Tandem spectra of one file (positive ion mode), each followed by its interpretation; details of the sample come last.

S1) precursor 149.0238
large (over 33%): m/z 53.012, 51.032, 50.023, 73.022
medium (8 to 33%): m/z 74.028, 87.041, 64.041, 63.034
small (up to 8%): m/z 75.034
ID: Ion formula probably C8H5O3+. Some main peaks are unassigned, so the spectrum may be mixed. RT 2.5 min.

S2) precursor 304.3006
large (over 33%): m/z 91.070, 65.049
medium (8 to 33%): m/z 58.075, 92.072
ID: Composition C21H38N+; not identified further. Some main peaks are unassigned, so the spectrum may be mixed. RT 2.5 min.

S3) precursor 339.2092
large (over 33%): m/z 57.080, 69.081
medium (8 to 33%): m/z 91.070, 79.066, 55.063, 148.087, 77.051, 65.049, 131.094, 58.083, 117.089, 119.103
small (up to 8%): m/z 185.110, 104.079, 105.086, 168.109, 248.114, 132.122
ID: Ion formula probably C21H27N2O2+. A better scan would help confirm this. Some main peaks are unassigned, so the spectrum may be mixed. RT 2.5 min.

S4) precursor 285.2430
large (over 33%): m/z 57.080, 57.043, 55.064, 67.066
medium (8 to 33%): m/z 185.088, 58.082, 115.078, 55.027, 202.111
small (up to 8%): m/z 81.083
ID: Composition C17H33O3+; not identified further. A better scan would help confirm this. Some main peaks are unassigned, so the spectrum may be mixed. RT 2.5 min.

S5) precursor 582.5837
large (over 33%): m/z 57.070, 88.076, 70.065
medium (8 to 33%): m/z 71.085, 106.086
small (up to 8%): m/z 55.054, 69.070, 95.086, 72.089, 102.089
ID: Tentative formulas, best first: C37H76NO3+, score 0.38. Fragments with one fitting formula: 106.086 C4H12NO2+, 95.086 C7H11+, 88.076 C4H10NO+, 71.085 C5H11+, 70.065 C4H8N+, 69.070 C5H9+, 57.070 C4H9+, 55.054 C4H7+. Commonly read as 70.065 (proline immonium), though other structures fit. RT 2.7 min.

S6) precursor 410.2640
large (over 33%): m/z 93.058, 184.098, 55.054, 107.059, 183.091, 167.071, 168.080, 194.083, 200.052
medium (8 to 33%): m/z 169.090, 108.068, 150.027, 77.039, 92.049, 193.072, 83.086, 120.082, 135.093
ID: Ion formula probably C25H36N3S+. RT 2.8 min.
Peaks:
m/z 55.054 C4H7+
m/z 77.039 C6H5+
m/z 83.086 C6H11+
m/z 92.049 C6H6N+
m/z 107.059 C6H7N2+
m/z 120.082 C8H10N+
m/z 135.093 C5H15N2S+
m/z 168.080 C12H10N+
m/z 183.091 C12H11N2+
m/z 200.052 C12H10NS+

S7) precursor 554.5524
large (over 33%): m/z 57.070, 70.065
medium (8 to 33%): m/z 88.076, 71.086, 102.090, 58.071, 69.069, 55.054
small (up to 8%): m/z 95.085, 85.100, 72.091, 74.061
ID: Ion formula probably C35H72NO3+. RT 2.9 min.
Peaks:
m/z 55.054 C4H7+
m/z 57.070 C4H9+
m/z 69.069 C5H9+
m/z 71.086 C5H11+
m/z 85.100 C6H13+
m/z 95.085 C7H11+

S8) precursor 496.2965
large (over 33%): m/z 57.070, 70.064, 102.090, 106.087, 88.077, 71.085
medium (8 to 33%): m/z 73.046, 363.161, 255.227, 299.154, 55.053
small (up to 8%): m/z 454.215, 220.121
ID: Ion formula probably C28H44NNaO3P+. Another ion of the same compound would help confirm this. RT 2.9 min.
Peaks:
m/z 55.053 C4H7+
m/z 57.070 C4H9+
m/z 70.064 C4H8N+
m/z 71.085 C5H11+

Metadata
Organism: Antarctic bacteria
Instrument: Agilent QTOF
Sample metadata: medium: M2
Study: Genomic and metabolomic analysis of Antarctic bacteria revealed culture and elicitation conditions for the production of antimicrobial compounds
Tags: Metabolome, Antarctic, Bacteria
Repository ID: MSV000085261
